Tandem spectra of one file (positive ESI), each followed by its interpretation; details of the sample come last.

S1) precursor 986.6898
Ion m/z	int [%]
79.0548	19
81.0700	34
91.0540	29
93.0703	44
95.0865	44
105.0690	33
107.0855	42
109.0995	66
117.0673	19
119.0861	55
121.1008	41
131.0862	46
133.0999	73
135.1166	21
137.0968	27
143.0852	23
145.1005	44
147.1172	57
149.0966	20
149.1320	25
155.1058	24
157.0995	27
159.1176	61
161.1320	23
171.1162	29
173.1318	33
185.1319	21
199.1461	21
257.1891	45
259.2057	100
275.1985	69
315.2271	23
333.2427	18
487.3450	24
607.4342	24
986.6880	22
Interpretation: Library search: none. No confident formula. By mass alone: 173.1318 C13H17+, 171.1162 C13H15+, 157.0995 C12H13+, 155.1058 C9H15O2+, 145.1005 C11H13+, 143.0852 C11H11+, 109.0995 C8H13+, 107.0855 C8H11+, 105.0690 C8H9+, 91.0540 C7H7+, 81.0700 C6H9+. Possible markers: 91.0540 (benzyl or tropylium). RT 15.9 min.

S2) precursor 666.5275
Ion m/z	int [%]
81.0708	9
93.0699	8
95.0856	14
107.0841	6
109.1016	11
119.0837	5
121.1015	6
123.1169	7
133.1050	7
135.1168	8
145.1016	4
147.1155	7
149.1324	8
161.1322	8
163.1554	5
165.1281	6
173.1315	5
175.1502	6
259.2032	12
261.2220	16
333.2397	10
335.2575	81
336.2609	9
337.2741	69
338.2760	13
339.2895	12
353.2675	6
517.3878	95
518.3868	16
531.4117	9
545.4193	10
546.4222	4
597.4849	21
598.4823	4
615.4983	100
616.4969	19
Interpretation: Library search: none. No confident formula. By mass alone: 107.0841 C8H11+, 95.0856 C7H11+, 93.0699 C7H9+. RT 15.9 min.

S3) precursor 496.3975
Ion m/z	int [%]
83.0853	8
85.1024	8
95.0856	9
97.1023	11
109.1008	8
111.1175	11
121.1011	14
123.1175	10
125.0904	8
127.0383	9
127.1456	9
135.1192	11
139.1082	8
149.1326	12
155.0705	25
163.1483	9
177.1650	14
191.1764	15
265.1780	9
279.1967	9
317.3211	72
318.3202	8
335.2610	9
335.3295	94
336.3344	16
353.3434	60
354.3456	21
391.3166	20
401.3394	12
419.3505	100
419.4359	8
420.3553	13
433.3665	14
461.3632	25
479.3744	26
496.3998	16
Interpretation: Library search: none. No confident formula. By mass alone: 127.0383 C6H7O3+, 109.1008 C8H13+, 95.0856 C7H11+, 83.0853 C6H11+. RT 15.9 min.

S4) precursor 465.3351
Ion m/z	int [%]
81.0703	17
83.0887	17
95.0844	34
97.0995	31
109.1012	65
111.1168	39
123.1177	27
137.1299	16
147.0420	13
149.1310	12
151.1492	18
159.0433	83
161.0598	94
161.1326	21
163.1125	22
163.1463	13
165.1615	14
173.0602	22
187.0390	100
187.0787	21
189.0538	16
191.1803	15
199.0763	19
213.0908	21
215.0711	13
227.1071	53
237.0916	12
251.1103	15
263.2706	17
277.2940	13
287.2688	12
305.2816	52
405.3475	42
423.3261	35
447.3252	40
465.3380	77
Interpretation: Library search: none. No confident formula. By mass alone: 163.1463 C12H19+, 111.1168 C8H15+, 109.1012 C8H13+, 95.0844 C7H11+. RT 15.9 min.

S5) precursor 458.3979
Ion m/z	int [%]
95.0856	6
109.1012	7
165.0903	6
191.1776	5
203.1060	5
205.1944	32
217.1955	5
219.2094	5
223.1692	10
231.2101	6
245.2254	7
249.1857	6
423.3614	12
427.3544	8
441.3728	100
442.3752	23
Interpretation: Ion formula C30H52NO2+; adduct and structure open. RT 15.9 min.

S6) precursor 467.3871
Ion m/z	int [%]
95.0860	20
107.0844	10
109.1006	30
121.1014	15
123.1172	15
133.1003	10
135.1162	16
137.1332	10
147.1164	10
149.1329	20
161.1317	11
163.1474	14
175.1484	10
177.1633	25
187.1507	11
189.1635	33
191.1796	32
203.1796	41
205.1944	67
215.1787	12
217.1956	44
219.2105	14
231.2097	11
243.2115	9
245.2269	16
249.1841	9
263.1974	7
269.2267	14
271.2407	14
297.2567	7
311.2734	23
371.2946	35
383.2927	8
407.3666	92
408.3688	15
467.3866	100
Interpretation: Best ion formula, uncertain: C32H51O2+. The call may need more than this one scan. RT 15.9 min.

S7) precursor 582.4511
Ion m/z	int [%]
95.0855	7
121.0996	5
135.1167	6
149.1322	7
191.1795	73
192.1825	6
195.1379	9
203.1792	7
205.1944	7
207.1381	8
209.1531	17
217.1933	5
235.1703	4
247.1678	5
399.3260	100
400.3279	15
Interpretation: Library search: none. No confident formula. By mass alone: 95.0855 C7H11+. RT 16.0 min.

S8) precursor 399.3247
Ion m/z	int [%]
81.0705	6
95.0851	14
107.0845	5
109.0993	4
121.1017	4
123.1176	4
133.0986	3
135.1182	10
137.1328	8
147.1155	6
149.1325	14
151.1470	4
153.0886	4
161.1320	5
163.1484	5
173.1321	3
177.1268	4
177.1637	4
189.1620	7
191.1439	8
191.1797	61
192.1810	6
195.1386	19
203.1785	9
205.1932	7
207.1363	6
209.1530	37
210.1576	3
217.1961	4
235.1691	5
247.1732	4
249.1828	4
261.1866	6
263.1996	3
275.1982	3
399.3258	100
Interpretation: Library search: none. No confident formula. By mass alone: 173.1321 C13H17+, 151.1470 C11H19+, 107.0845 C8H11+, 95.0851 C7H11+. RT 16.0 min.

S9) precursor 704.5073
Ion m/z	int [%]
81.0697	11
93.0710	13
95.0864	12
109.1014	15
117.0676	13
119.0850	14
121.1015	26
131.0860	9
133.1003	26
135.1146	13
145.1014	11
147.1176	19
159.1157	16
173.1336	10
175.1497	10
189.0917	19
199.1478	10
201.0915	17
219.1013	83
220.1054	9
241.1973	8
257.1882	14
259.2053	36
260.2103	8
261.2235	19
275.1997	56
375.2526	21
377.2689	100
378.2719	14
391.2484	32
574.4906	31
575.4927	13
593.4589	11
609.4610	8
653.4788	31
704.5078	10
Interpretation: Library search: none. No confident formula. By mass alone: 159.1157 C12H15+, 119.0850 C9H11+, 81.0697 C6H9+. RT 16.0 min.

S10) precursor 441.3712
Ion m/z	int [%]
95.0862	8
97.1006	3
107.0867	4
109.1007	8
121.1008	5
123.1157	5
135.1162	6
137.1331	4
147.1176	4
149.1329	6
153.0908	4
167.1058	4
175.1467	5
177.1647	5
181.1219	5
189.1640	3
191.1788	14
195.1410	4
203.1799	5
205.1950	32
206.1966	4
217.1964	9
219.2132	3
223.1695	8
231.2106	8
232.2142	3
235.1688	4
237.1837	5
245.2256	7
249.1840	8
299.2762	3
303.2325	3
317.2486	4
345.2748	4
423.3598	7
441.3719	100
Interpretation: C30H49O2+; most likely C30H48O2 as [M+H]+. No structure assigned. RT 16.0 min.

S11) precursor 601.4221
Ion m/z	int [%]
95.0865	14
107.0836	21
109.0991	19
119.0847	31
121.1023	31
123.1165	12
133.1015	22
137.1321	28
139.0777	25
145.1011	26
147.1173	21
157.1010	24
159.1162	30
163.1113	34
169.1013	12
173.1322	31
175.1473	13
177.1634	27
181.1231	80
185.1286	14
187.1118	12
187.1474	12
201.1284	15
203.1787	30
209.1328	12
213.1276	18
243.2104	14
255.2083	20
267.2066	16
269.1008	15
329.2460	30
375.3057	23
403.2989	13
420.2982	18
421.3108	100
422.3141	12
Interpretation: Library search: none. No confident formula. By mass alone: 163.1113 C11H15O+, 159.1162 C12H15+, 137.1321 C10H17+, 123.1165 C9H15+, 119.0847 C9H11+. RT 16.0 min.

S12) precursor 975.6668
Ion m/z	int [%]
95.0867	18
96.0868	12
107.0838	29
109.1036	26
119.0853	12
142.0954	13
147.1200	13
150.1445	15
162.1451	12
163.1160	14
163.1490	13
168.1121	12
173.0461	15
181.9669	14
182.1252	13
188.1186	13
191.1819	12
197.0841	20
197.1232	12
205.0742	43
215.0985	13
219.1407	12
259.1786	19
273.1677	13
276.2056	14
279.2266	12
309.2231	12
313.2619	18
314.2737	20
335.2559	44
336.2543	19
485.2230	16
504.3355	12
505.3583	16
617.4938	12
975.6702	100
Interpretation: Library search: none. No confident formula. By mass alone: 119.0853 C9H11+, 107.0838 C8H11+. RT 16.0 min.

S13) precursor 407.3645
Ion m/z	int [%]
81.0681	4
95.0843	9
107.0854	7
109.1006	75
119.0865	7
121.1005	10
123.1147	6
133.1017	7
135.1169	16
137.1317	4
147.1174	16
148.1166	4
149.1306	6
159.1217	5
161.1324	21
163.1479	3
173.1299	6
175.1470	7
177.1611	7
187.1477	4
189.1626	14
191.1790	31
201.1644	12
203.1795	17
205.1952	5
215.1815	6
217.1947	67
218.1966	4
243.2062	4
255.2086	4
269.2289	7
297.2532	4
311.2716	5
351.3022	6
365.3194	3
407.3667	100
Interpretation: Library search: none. No confident formula. By mass alone: 137.1317 C10H17+, 109.1006 C8H13+, 107.0854 C8H11+, 95.0843 C7H11+. RT 16.0 min.

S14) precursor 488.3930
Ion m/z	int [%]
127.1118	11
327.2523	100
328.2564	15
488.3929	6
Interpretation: Best ion formula, uncertain: C27H54NO6+. RT 16.1 min.
Fragment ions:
  m/z 327.2523 C19H35O4+
  m/z 488.3929 precursor

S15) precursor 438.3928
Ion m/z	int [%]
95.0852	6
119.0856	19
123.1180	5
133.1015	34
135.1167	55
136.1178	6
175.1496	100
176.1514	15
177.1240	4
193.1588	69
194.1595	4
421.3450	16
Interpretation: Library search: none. No confident formula. By mass alone: 95.0852 C7H11+. RT 16.1 min.

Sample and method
Organism: Euphorbia lagascae
MS platform: maXis
Method: LC-MS/MS reverse phase C18, ESI positive, qTOF maXis II
Material: whole plant, pooled specimens
Extract: ethyl acetate then acetonitrile
Setting: botanical garden greenhouse
Study: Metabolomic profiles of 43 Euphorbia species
Keywords: Euphorbia, LC-MS
Repository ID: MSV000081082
